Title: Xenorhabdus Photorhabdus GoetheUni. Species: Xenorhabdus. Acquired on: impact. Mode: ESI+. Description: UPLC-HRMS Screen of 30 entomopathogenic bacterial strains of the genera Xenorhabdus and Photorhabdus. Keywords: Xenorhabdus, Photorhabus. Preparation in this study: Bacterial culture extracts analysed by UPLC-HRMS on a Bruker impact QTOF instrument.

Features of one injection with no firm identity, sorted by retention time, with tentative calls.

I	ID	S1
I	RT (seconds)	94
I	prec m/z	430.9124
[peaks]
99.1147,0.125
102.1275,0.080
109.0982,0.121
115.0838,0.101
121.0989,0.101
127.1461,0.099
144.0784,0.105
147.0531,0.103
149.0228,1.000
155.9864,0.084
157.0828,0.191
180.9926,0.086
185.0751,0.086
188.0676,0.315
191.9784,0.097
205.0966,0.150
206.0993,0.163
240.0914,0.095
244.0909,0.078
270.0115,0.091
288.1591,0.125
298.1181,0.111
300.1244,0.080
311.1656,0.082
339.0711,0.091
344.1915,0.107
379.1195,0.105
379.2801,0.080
Low-mass fragments fit 127.1461 C9H19+, 115.0838 C5H11N2O+, 102.1275 C6H16N+, 99.1147 C7H15+.

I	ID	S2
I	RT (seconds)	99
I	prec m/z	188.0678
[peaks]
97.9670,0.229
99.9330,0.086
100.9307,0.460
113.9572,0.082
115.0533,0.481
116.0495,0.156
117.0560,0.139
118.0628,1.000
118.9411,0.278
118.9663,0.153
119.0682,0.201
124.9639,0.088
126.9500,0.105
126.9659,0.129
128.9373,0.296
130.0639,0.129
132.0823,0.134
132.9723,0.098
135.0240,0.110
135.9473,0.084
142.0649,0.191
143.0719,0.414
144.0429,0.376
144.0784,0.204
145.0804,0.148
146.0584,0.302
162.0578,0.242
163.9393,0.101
Ion formula probably C11H10NO2+. (p = 0.69).
Fragment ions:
146.0584 C9H8NO+ (loss of C2H2O)
144.0784 C10H10N+ (loss of CO2)
144.0429 C9H6NO+ (loss of C2H4O)
142.0649 C10H8N+ (loss of CH2O2)
130.0639 C9H8N+ (loss of C2H2O2)
118.0628 C8H8N+ (loss of C3H2O2)
116.0495 C8H6N+ (loss of C3H4O2)
115.0533 C9H7+ (loss of C2H3NO2)

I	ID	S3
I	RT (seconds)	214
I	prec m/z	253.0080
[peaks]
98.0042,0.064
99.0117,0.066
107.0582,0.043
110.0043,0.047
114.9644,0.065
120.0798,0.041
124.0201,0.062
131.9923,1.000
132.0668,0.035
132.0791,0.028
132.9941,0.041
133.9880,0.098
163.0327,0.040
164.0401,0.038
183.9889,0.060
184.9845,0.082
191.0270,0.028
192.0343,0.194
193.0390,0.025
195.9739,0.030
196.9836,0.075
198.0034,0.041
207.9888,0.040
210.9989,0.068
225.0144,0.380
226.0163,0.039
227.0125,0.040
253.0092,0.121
Tentative formulas, best first: C10H9N2O2S2+, score 0.44.

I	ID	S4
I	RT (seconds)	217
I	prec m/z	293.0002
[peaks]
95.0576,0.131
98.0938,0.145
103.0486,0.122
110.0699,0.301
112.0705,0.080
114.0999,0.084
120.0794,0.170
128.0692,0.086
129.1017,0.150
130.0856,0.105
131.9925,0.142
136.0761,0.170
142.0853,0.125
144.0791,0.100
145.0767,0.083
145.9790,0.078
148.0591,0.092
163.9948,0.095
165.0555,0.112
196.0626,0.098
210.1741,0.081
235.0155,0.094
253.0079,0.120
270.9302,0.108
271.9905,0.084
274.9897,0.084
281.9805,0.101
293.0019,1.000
Mass differences fit H2O to 274.9897.

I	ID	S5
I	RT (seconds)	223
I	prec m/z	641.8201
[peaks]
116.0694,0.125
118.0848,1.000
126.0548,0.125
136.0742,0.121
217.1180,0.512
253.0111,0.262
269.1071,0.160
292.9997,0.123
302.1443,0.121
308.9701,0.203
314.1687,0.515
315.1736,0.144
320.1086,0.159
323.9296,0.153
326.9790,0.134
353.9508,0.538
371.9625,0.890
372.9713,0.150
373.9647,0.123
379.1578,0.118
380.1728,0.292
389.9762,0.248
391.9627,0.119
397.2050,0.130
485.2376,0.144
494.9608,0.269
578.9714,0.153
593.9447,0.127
Low-mass fragments fit 118.0848 C5H12NO2+, 116.0694 C5H10NO2+.

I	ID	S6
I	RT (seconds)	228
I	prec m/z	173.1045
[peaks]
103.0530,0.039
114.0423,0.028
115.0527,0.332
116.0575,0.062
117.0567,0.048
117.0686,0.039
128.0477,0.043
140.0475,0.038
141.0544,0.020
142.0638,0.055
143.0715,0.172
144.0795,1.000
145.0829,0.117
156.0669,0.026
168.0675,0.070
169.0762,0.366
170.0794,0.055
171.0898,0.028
Ion formula probably C11H13N2+. This scan alone may not settle the call. (p = 0.88).
Fragment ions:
144.0795 C10H10N+ (loss of CH3N)
142.0638 C10H8N+ (loss of CH5N)
128.0477 C9H6N+ (loss of C2H7N)
115.0527 C9H7+ (loss of C2H6N2)

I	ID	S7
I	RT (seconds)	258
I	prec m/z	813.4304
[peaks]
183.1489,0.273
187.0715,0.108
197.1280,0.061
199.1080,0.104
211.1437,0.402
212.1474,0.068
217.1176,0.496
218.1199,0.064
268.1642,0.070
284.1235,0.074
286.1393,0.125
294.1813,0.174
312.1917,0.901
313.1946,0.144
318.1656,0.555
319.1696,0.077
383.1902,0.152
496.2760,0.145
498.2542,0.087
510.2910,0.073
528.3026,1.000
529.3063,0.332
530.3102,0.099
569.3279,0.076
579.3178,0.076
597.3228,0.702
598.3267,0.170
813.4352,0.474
C36H61N8O13+; most likely C36H60N8O13 as [M+H]+. No structure assigned. (p = 0.81).
Fragment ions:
813.4352 C36H61N8O13+ precursor
197.1280 C10H17N2O2+
183.1489 C10H19N2O+

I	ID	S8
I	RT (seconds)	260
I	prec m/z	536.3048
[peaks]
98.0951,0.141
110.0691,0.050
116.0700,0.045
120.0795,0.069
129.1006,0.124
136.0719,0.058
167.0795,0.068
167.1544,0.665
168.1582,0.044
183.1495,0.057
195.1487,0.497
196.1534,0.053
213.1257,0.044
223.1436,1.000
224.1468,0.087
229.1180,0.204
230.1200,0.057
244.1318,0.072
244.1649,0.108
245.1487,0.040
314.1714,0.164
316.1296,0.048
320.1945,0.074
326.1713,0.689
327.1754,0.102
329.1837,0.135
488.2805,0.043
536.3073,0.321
Ion formula probably C26H42N5O7+. This spectrum alone may not be enough to confirm it. (p = 0.66).
Fragment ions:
536.3073 C26H42N5O7+ precursor
488.2805 C25H38N5O5+ (loss of CH4O2)
320.1945 C17H26N3O3+
316.1296 C16H18N3O4+
244.1318 C15H18NO2+
213.1257 C15H17O+
195.1487 C11H19N2O+
183.1495 C10H19N2O+
167.1544 C10H19N2+
167.0795 C8H11N2O2+
129.1006 C6H13N2O+
120.0795 C8H10N+
116.0700 C5H10NO2+
110.0691 C5H8N3+
98.0951 C6H12N+

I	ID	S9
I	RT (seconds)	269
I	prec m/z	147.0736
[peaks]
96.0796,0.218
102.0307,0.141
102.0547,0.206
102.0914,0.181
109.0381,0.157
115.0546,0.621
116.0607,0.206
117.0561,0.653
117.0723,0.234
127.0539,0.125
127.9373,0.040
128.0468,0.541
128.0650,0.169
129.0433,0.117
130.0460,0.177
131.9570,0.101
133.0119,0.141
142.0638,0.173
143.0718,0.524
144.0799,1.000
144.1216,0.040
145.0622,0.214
Mass differences fit NH3 to 130.0460.

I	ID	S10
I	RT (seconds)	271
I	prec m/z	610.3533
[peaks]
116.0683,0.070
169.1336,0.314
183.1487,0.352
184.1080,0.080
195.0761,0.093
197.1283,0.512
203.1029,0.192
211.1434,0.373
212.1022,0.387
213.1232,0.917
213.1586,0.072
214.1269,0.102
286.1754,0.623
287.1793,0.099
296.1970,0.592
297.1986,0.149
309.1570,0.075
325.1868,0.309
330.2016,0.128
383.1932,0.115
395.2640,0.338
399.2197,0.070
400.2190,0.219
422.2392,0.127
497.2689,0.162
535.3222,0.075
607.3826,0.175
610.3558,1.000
Low-mass fragments fit 169.1336 C9H17N2O+, 116.0683 C5H10NO2+.

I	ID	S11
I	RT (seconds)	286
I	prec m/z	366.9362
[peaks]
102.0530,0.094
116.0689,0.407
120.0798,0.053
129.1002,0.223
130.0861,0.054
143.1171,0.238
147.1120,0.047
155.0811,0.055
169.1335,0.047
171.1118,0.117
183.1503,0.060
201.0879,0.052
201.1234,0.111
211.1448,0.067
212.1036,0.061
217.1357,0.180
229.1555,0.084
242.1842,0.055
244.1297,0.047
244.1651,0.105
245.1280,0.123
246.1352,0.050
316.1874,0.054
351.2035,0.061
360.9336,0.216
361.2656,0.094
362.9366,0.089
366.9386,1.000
Low-mass fragments fit 116.0689 C5H10NO2+, 102.0530 C4H8NO2+.

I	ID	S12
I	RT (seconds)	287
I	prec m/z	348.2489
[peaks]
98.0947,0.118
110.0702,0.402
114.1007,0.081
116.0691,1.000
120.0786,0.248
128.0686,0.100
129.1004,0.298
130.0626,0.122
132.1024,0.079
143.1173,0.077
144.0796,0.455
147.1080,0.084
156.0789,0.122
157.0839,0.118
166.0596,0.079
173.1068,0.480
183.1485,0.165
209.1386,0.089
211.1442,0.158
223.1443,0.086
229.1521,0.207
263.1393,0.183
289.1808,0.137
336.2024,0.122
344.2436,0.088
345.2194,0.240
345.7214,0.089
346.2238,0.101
Low-mass fragments fit 132.1024 C6H14NO2+, 116.0691 C5H10NO2+, 98.0947 C6H12N+. Tentative formulas, best first: C16H34N3O5+, score 0.10.

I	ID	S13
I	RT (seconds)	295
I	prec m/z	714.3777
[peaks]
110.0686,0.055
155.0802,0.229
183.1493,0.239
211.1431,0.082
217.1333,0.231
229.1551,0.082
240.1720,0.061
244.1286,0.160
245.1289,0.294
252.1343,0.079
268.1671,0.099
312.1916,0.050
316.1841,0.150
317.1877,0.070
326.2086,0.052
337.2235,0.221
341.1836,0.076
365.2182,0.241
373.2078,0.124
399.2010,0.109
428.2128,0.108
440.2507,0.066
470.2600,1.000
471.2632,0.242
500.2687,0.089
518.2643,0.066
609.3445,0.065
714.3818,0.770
Not annotated.

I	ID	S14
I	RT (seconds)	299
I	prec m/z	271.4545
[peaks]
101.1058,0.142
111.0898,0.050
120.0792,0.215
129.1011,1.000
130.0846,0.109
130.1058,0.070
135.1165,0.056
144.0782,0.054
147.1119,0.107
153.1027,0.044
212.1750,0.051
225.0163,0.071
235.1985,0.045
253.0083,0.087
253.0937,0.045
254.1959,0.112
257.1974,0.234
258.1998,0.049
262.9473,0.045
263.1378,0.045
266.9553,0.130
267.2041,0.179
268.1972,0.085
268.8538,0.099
No annotation.

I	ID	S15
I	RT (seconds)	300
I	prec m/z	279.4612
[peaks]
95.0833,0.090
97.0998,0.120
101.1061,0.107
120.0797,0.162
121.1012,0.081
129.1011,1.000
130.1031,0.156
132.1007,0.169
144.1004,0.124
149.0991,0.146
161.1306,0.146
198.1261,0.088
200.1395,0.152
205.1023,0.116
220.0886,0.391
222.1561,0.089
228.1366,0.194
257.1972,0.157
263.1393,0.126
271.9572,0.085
Not annotated.

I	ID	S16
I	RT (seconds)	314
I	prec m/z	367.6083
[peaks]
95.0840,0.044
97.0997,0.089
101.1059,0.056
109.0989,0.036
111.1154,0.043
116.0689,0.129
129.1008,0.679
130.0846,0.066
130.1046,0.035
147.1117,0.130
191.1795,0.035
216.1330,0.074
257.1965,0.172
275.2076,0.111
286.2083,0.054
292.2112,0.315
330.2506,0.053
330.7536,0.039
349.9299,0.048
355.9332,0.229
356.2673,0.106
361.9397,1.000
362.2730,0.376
Low-mass fragments fit 116.0689 C5H10NO2+, 101.1059 C5H13N2+, 97.0997 C7H13+.

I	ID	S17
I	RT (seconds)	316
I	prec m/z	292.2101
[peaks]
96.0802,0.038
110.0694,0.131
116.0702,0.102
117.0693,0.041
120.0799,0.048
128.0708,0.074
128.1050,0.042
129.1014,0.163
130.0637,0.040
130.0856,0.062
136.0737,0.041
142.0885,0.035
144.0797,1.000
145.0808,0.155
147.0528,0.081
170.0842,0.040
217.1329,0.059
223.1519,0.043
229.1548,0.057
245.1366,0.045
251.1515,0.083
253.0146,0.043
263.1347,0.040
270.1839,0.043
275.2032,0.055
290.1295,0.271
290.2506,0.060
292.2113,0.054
Low-mass fragments fit 116.0702 C5H10NO2+. Tentative formulas, best first: C14H30NO5+, score 0.22.

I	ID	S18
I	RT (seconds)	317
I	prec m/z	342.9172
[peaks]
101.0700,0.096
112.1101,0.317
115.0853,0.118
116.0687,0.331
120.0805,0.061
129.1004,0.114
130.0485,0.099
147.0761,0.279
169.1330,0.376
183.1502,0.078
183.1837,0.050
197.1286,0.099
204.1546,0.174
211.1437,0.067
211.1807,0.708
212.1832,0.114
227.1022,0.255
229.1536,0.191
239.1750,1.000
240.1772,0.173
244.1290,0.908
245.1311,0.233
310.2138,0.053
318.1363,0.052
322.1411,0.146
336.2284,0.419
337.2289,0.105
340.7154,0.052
Low-mass fragments fit 116.0687 C5H10NO2+, 115.0853 C5H11N2O+, 112.1101 C7H14N+, 101.0700 C4H9N2O+.

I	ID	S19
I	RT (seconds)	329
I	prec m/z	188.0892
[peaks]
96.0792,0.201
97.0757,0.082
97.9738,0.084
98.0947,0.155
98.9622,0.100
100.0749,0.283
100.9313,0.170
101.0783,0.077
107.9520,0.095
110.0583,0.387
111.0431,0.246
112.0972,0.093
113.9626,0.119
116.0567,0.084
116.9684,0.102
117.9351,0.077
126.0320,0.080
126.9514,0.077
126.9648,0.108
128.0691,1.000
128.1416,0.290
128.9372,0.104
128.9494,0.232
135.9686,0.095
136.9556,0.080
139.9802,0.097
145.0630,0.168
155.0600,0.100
C8H14NO4+; most likely C8H13NO4 as [M+H]+. No structure assigned. This scan alone may not settle the call. (p = 0.76).
Fragment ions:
128.0691 C6H10NO2+ (loss of C2H4O2)
111.0431 C6H7O2+ (loss of C2H7NO2)
110.0583 C6H8NO+ (loss of C2H6O3)
100.0749 C5H10NO+ (loss of C3H4O3)
98.0947 C6H12N+ (loss of C2H2O4)
96.0792 C6H10N+ (loss of C2H4O4)
